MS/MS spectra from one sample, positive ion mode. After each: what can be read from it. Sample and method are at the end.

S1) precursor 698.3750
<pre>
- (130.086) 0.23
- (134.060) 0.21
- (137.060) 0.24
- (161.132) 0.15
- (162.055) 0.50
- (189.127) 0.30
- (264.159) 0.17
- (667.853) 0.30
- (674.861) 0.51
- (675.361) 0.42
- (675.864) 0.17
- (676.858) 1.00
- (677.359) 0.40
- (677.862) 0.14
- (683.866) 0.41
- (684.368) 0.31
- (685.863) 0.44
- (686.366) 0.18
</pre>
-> By mass alone: 161.132 C12H17+. RT 8.6 min.

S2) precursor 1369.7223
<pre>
- (191.143) 0.12 <C13H19O+>
- (248.164) 0.22 <C15H22NO2+>
- (273.123) 0.20
- (414.237) 0.17
- (432.249) 0.17
- (588.339) 0.18
- (714.344) 0.42
- (715.348) 0.18
- (732.357) 0.25
- (733.360) 0.12
- (764.382) 0.24
- (1301.677) 0.35
- (1302.678) 0.22
- (1319.687) 0.24 <C64H95N12O18+ (CH6O2 lost)>
- (1320.690) 0.18
- (1351.714) 1.00 <C65H99N12O19+ (H2O lost)>
- (1352.714) 0.72
- (1353.719) 0.33
</pre>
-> Tentatively CC=C(NC(=O)C(NC(=O)CNC(=O)C(C)C(O)C=CC(C)=CC(C)CC)C(C)O)C(=O)NC(C(=O)NC1C(=O)NC(COC)C(=O)NCC(=O)NC(C)C(=O)NC(C(C)O)C(=O)NC(C(OC)c2ccc(O)cc2)C(=O)N2CCCCC2C(=O)OC1C(C)C)C(C)C(C)C(N)=O or a related isomer (C65H100N12O20, [M+H]+). Confidence 0.69. RT 8.3 min.
Possible structures for C65H100N12O20 [M+H]+ (probability): CC=C(NC(=O)C(NC(=O)CNC(=O)C(C)C(O)C=CC(C)=CC(C)CC)C(C)O)C(=O)NC(C(=O)NC1C(=O)NC(COC)C(=O)NCC(=O)NC(C)C(=O)NC(C(C)O)C(=O)NC(C(OC)c2ccc(O)cc2)C(=O)N2CCCCC2C(=O)OC1C(C)C)C(C)C(C)C(N)=O 69% | something else 31%

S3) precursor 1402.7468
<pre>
- (732.356) 0.03
- (1352.707) 0.07 <C64H98N13O19+ (CH6O2 lost)>
- (1353.708) 0.06
- (1354.713) 0.03
- (1370.718) 0.10 <C64H100N13O20+ (CH4O lost)>
- (1371.719) 0.09
- (1372.726) 0.05 <C64H102N13O20+ (CH2O lost)>
- (1402.745) 1.00 <C65H104N13O21+ precursor>
</pre>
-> Tentatively papuamide B, CCC(C)C=C(C)C=CC(O)C(C)(O)C(=O)NCC(=O)NC(C(=O)NC(C(=O)NC(C(=O)NC1C(=O)NC(COC)C(=O)NCC(=O)NC(C)C(=O)NC(C(C)O)C(=O)NC(C(OC)c2ccc(O)cc2)C(=O)N2CCCCC2C(=O)OC1C(C)C)C(C)C(C)C(N)=O)C(C)N)C(C)O or a related isomer (C65H103N13O21, [M+H]+). Confidence 0.52. RT 8.7 min.
Possible structures for C65H103N13O21 [M+H]+ (probability): papuamide B, CCC(C)C=C(C)C=CC(O)C(C)(O)C(=O)NCC(=O)NC(C(=O)NC(C(=O)NC(C(=O)NC1C(=O)NC(COC)C(=O)NCC(=O)NC(C)C(=O)NC(C(C)O)C(=O)NC(C(OC)c2ccc(O)cc2)C(=O)N2CCCCC2C(=O)OC1C(C)C)C(C)C(C)C(N)=O)C(C)N)C(C)O 33% | something else 67%

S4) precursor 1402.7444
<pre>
- (732.356) 0.03
- (778.398) 0.03
- (1352.708) 0.07 <C64H98N13O19+ (CH6O2 lost)>
- (1353.711) 0.05
- (1354.711) 0.03
- (1370.720) 0.11 <C64H100N13O20+ (CH4O lost)>
- (1371.723) 0.09
- (1372.727) 0.05 <C64H102N13O20+ (CH2O lost)>
- (1384.738) 0.04 <C65H102N13O20+ (H2O lost)>
- (1402.745) 1.00 <C65H104N13O21+ precursor>
</pre>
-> Tentatively papuamide B, CCC(C)C=C(C)C=CC(O)C(C)(O)C(=O)NCC(=O)NC(C(=O)NC(C(=O)NC(C(=O)NC1C(=O)NC(COC)C(=O)NCC(=O)NC(C)C(=O)NC(C(C)O)C(=O)NC(C(OC)c2ccc(O)cc2)C(=O)N2CCCCC2C(=O)OC1C(C)C)C(C)C(C)C(N)=O)C(C)N)C(C)O or a related isomer (C65H103N13O21, [M+H]+). Confidence 0.52. RT 8.7 min.
Possible structures for C65H103N13O21 [M+H]+ (probability): papuamide B, CCC(C)C=C(C)C=CC(O)C(C)(O)C(=O)NCC(=O)NC(C(=O)NC(C(=O)NC(C(=O)NC1C(=O)NC(COC)C(=O)NCC(=O)NC(C)C(=O)NC(C(C)O)C(=O)NC(C(OC)c2ccc(O)cc2)C(=O)N2CCCCC2C(=O)OC1C(C)C)C(C)C(C)C(N)=O)C(C)N)C(C)O 33% | something else 67%

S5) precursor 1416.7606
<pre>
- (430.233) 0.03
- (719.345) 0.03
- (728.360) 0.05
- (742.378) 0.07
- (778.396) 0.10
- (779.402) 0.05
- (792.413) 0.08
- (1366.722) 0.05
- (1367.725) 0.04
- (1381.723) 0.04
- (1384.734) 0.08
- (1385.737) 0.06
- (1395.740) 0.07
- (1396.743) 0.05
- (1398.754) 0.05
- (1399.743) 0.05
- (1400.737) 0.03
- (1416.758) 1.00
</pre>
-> Ion C66H106N13O21+, likely [M+H]+ of C66H105N13O21; structure open. RT 8.5 min.

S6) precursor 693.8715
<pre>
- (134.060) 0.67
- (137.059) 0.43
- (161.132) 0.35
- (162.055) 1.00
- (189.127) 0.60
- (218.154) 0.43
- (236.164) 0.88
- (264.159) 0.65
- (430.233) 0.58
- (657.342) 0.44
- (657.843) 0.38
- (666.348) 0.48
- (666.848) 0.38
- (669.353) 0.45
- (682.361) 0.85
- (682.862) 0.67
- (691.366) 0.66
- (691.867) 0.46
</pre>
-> Mass differences fit 2 H2O to 657.843. By mass alone: 161.132 C12H17+. RT 8.4 min.

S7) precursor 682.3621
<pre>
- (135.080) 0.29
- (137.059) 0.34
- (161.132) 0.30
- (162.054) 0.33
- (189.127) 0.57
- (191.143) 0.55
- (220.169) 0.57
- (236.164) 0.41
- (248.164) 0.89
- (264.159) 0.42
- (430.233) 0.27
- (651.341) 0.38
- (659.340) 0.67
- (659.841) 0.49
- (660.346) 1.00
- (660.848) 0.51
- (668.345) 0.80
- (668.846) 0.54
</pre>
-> By mass alone: 161.132 C12H17+. RT 8.3 min.

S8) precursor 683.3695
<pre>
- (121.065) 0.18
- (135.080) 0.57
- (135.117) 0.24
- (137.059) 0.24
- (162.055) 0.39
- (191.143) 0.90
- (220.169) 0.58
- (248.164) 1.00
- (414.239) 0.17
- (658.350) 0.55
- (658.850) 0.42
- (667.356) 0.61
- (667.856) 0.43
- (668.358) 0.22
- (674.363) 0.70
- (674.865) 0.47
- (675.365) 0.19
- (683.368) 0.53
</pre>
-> By mass alone: 135.117 C10H15+. RT 8.5 min.

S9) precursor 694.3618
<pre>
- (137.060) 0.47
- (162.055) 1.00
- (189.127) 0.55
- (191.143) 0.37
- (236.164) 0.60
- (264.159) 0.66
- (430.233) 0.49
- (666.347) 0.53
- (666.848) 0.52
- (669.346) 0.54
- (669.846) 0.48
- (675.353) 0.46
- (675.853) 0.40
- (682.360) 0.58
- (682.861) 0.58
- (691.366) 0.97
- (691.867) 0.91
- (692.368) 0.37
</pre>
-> No annotation. RT 8.5 min.

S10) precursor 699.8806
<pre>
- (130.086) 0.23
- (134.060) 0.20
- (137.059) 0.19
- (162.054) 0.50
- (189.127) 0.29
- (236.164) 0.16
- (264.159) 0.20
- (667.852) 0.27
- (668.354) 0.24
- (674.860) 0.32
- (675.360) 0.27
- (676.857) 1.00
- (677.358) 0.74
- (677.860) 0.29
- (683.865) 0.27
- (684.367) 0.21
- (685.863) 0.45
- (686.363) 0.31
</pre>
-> Mass differences fit CH4O to 667.852. RT 8.5 min.

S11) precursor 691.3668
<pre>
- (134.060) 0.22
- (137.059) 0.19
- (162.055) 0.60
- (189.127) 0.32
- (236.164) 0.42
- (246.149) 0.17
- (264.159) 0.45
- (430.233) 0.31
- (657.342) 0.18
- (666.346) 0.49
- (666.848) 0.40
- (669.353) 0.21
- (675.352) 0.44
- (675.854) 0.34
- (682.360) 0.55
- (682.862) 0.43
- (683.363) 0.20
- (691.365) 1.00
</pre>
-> Not annotated. RT 8.4 min.

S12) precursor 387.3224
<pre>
- (70.066) 0.33 <C4H8N+>
- (97.076) 0.04
- (97.101) 0.03
- (113.071) 0.04 <C5H9N2O+>
- (115.086) 0.99 <C5H11N2O+>
- (116.071) 0.28 <C5H10NO2+>
- (116.089) 0.04
- (133.097) 0.05 <C5H13N2O2+>
- (141.066) 0.04
- (157.096) 0.03
- (351.300) 0.15 <C21H39N2O2+ (2 H2O lost)>
- (352.300) 0.04
- (369.310) 0.49 <C21H41N2O3+ (H2O lost)>
- (370.312) 0.11
- (387.321) 1.00 <C21H43N2O4+ precursor>
</pre>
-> Tentatively 3-hydroxyhexadecanoyl ornithine, CCCCCCCCCCCCCC(O)CC(=O)NC(CCCN)C(=O)O or a related isomer (C21H42N2O4, [M+H]+). Confidence 0.55. RT 8.5 min.
Possible structures for C21H42N2O4 [M+H]+ (probability): 3-hydroxyhexadecanoyl ornithine, CCCCCCCCCCCCCC(O)CC(=O)NC(CCCN)C(=O)O 55% | something else 45%

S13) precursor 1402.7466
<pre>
- (764.381) 0.03
- (1352.708) 0.07 <C64H98N13O19+ (CH6O2 lost)>
- (1353.711) 0.06
- (1370.719) 0.10 <C64H100N13O20+ (CH4O lost)>
- (1371.723) 0.08
- (1372.722) 0.03
- (1384.729) 0.03 <C65H102N13O20+ (H2O lost)>
- (1402.744) 1.00 <C65H104N13O21+ precursor>
</pre>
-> Tentatively papuamide B, CCC(C)C=C(C)C=CC(O)C(C)(O)C(=O)NCC(=O)NC(C(=O)NC(C(=O)NC(C(=O)NC1C(=O)NC(COC)C(=O)NCC(=O)NC(C)C(=O)NC(C(C)O)C(=O)NC(C(OC)c2ccc(O)cc2)C(=O)N2CCCCC2C(=O)OC1C(C)C)C(C)C(C)C(N)=O)C(C)N)C(C)O or a related isomer (C65H103N13O21, [M+H]+). Confidence 0.51. RT 8.7 min.
Possible structures for C65H103N13O21 [M+H]+ (probability): papuamide B, CCC(C)C=C(C)C=CC(O)C(C)(O)C(=O)NCC(=O)NC(C(=O)NC(C(=O)NC(C(=O)NC1C(=O)NC(COC)C(=O)NCC(=O)NC(C)C(=O)NC(C(C)O)C(=O)NC(C(OC)c2ccc(O)cc2)C(=O)N2CCCCC2C(=O)OC1C(C)C)C(C)C(C)C(N)=O)C(C)N)C(C)O 33% | something else 67%

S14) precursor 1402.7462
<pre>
- (273.122) 0.03
- (728.362) 0.06
- (729.360) 0.03
- (732.353) 0.04
- (764.379) 0.03
- (778.398) 0.07
- (779.399) 0.04
- (1352.708) 0.08 <C64H98N13O19+ (CH6O2 lost)>
- (1353.712) 0.05
- (1354.713) 0.03
- (1370.720) 0.12 <C64H100N13O20+ (CH4O lost)>
- (1371.720) 0.09
- (1372.724) 0.04
- (1381.725) 0.05
- (1382.725) 0.05
- (1384.734) 0.04 <C65H102N13O20+ (H2O lost)>
- (1385.737) 0.03
- (1402.742) 1.00 <C65H104N13O21+ precursor>
</pre>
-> Tentatively papuamide B, CCC(C)C=C(C)C=CC(O)C(C)(O)C(=O)NCC(=O)NC(C(=O)NC(C(=O)NC(C(=O)NC1C(=O)NC(COC)C(=O)NCC(=O)NC(C)C(=O)NC(C(C)O)C(=O)NC(C(OC)c2ccc(O)cc2)C(=O)N2CCCCC2C(=O)OC1C(C)C)C(C)C(C)C(N)=O)C(C)N)C(C)O or a related isomer (C65H103N13O21, [M+H]+). Confidence 0.59. RT 8.6 min.
Possible structures for C65H103N13O21 [M+H]+ (probability): papuamide B, CCC(C)C=C(C)C=CC(O)C(C)(O)C(=O)NCC(=O)NC(C(=O)NC(C(=O)NC(C(=O)NC1C(=O)NC(COC)C(=O)NCC(=O)NC(C)C(=O)NC(C(C)O)C(=O)NC(C(OC)c2ccc(O)cc2)C(=O)N2CCCCC2C(=O)OC1C(C)C)C(C)C(C)C(N)=O)C(C)N)C(C)O 59% | something else 41%

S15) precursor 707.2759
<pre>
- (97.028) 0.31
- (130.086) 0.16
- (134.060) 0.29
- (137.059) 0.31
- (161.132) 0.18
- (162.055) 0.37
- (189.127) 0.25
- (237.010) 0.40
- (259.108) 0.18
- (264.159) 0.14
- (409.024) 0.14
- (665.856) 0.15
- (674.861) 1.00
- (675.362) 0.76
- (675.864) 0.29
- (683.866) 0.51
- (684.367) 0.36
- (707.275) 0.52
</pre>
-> By mass alone: 161.132 C12H17+. RT 8.9 min.

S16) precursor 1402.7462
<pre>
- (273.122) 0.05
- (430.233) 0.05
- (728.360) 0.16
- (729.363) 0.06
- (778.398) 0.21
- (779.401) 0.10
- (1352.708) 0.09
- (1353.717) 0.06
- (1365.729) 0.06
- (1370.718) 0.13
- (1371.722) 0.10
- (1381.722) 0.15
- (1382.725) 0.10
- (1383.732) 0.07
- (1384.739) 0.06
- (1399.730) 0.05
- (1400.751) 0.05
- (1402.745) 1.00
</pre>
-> Tentative composition C65H104N13O21+. RT 8.5 min.

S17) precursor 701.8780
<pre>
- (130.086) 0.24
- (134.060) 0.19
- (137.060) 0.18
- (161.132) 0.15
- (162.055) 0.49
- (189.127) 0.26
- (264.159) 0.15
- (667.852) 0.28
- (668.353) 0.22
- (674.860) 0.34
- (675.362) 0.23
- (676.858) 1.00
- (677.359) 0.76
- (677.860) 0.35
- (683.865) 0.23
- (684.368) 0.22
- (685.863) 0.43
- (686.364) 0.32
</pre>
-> Mass differences fit H2O to 683.865, HCN to 674.860. By mass alone: 161.132 C12H17+. RT 8.7 min.

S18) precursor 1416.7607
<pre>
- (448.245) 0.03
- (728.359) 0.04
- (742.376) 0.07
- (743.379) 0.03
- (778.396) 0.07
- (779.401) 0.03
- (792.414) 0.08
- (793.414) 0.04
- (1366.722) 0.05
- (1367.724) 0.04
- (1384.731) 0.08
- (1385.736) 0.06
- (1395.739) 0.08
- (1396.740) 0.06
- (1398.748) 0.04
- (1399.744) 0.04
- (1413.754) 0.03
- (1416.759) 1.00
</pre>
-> Ion C66H106N13O21+, likely [M+H]+ of C66H105N13O21; structure open. RT 8.5 min.

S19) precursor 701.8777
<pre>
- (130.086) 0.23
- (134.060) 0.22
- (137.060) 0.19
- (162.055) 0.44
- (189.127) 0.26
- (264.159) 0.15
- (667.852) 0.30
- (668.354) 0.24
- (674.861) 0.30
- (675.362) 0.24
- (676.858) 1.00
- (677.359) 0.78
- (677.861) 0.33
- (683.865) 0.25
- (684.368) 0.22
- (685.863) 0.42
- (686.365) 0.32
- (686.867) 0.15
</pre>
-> Mass differences fit H2O to 683.865, HCN to 674.861. RT 8.7 min.

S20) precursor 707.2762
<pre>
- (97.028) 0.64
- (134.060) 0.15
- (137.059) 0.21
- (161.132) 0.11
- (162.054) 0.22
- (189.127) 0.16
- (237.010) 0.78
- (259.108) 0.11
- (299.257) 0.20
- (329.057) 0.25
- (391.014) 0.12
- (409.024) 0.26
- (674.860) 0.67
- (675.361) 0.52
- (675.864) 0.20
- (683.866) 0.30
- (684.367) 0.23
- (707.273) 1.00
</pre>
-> By mass alone: 161.132 C12H17+. RT 8.8 min.

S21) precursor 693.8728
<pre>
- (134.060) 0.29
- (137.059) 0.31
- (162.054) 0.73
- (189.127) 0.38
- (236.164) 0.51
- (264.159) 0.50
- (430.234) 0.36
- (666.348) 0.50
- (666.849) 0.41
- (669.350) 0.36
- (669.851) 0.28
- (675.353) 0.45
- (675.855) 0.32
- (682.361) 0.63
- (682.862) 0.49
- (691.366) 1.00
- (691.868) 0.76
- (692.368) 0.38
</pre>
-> Mass differences fit H2O to 675.855. RT 8.4 min.

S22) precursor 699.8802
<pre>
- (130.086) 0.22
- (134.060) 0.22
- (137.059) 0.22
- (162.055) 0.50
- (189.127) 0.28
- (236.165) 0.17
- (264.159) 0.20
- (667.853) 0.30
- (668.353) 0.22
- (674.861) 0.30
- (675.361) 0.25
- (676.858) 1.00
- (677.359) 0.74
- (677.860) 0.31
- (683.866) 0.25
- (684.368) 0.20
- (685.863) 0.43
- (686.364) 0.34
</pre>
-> Mass differences fit CH4O to 667.853. RT 8.4 min.

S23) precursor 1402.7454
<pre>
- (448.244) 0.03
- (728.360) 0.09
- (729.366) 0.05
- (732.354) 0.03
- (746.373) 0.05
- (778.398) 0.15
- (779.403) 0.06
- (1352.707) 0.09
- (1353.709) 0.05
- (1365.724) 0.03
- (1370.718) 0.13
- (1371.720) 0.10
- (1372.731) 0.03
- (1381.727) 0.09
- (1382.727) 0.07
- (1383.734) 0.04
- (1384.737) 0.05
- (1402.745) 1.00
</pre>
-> Composition C65H104N13O21+; not identified further. RT 8.6 min.

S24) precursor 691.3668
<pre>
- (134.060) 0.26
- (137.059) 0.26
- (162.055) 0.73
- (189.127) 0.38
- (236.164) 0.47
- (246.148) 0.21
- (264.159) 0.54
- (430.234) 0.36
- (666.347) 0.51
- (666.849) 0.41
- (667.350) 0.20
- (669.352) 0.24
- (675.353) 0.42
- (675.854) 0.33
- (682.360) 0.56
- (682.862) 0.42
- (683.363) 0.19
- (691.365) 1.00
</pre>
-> Not annotated. RT 8.4 min.

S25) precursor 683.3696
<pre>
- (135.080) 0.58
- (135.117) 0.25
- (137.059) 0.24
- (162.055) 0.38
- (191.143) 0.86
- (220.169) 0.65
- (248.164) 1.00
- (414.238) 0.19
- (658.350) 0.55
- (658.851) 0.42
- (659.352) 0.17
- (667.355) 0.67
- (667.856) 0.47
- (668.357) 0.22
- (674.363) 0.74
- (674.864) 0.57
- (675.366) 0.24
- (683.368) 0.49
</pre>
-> By mass alone: 135.117 C10H15+. RT 8.5 min.

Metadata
Organism: Corallistidae (sponge)
Study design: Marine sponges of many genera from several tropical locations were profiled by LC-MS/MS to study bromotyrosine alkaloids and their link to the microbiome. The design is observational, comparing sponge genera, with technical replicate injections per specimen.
Sample metadata: material: frozen sponge tissue; extract: dichloromethane-methanol (1:1); setting: Solomon Islands; method: C18 reversed phase, positive ESI, Bruker ImpactII Qq-TOF
Dataset: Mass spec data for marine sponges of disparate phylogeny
Keywords: Marine sponge, Natural products
